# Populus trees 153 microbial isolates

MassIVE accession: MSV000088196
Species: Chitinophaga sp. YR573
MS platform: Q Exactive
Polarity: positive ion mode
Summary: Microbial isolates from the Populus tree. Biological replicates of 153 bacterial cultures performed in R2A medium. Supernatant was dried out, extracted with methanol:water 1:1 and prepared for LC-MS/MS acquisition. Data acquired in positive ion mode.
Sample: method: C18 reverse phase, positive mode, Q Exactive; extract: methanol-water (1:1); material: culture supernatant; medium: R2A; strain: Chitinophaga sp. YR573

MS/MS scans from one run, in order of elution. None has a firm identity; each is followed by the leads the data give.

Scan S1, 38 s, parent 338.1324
(120.0807 3) = C8H10N+
(134.0812 2) = C5H12NO3+
(140.0318 3) = C4H7NNaO3+ loss of C9H14N2O3
(160.0969 6) = C7H14NO3+ loss of C6H7N2NaO3
(164.0820 8) = C8H10N3O+ loss of C5H11NaO5
(178.0475 4) = C7H9NNaO3+ loss of C6H12N2O3
(178.1074 11) = C7H16NO4+ loss of C6H5N2NaO2
(190.0862 2) = C11H12NO2+ loss of C2H9N2NaO4
(191.0661 1) = C6H11N2O5+ loss of C7H10NNaO
(293.1613 4)
(294.1422 3) = C12H21N3NaO4+ loss of CO2
(295.1777 3)
(319.1864 1)
(338.1324 100) = C13H21N3NaO6+ (precursor)
Call: Likely formula C13H21N3O6 ([M+Na]+, ion C13H21N3NaO6+). This ion alone may not settle the call. (p = 0.88)

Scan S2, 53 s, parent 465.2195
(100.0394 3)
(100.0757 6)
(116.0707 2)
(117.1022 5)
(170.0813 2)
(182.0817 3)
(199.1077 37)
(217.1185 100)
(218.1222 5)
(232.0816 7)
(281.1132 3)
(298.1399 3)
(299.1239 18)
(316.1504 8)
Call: Candidate ion formulas, none certain: C18H33N4O10+ (92% of fragment height). If right, neutral C18H32N4O10, [M+H]+. Assuming C18H33N4O10+: fragments: 316.1504 C13H22N3O6+, 299.1239 C13H19N2O6+, 232.0816 C9H14NO6+, 217.1185 C9H17N2O4+, 199.1077 C9H15N2O3+, 117.1022 C5H13N2O+, 100.0757 C5H10NO+. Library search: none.

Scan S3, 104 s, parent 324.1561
(120.0808 6) = C8H10N+
(132.0655 100) = C5H10NO3+ loss of C10H12N2O2
(133.0688 3)
(147.0916 5) = C9H11N2+ loss of C6H11NO5
(166.0863 6) = C9H12NO2+ loss of C6H10N2O3
(181.1334 2)
(191.0815 5) = C10H11N2O2+ loss of C5H11NO3
(193.0972 26) = C10H13N2O2+ loss of C5H9NO3
(209.1282 3)
(210.0760 2)
(234.0761 2)
(279.1338 3)
(306.0611 3)
(324.1567 34) = C15H22N3O5+ (precursor)
Call: Best ion formula, uncertain: C15H22N3O5+. (p = 0.54)

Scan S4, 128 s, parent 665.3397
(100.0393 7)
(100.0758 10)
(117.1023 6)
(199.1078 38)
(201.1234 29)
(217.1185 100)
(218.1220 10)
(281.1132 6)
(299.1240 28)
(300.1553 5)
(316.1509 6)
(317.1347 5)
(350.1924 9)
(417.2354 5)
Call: By mass alone: 117.1023 C5H13N2O+, 100.0758 C5H10NO+, 100.0393 C4H6NO2+. Candidate ion formulas, none certain: C32H49N4O11+ (92% of fragment height). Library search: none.
